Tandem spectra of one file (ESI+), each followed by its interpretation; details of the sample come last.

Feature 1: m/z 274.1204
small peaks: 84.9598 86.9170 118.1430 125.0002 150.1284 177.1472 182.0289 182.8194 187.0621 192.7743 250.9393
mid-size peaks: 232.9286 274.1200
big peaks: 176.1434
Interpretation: Precursor loses H3PO4 to 176.1434. Fragments with one fitting formula: 150.1284 C10H16N+. Formula candidates: C12H21NO4P+ (score 0.29, explains 42%). Elutes at 2.0 min.

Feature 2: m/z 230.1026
small peaks: 85.0286 96.0806 [C6H10N+ loss of C4H6O5] 102.0550 102.9705 171.0841 220.9056
mid-size peaks: 84.0444 [C4H6NO+ loss of C6H10O4] 84.9598 100.0758 [C5H10NO+ loss of C5H6O4] 124.0758 [C7H10NO+ loss of C3H6O4] 142.0862 [C7H12NO2+ loss of C3H4O3] 174.9005 184.0968 [C9H14NO3+ loss of CH2O2] 188.0919 [C8H14NO4+ loss of C2H2O] 192.9100 210.9216 230.1028 [precursor]
big peaks: 170.0813 [C8H12NO3+ loss of C2H4O2]
Interpretation: Ion formula probably C10H16NO5+. This spectrum alone may not be enough to confirm it. (p = 0.70). Elutes at 2.1 min.
Ranked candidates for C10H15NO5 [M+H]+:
- CC(C)C(NC(=O)C1=COCCO1)C(=O)O 0.34
- something else 0.66

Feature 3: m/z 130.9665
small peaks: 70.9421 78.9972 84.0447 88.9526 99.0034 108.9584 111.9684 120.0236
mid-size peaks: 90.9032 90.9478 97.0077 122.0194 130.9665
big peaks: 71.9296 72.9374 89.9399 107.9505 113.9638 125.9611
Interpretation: Likely iron adduct ion: FeC2H5NO2+. (p = 0.97). Elutes at 2.1 min.

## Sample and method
Organism or sample type: Mus musculus
MS platform: Q Exactive
Preparation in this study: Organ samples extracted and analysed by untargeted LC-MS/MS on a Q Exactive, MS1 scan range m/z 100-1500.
Sex: female
Material: thymus
Project: ABX 3D Mouse Plates 22-28
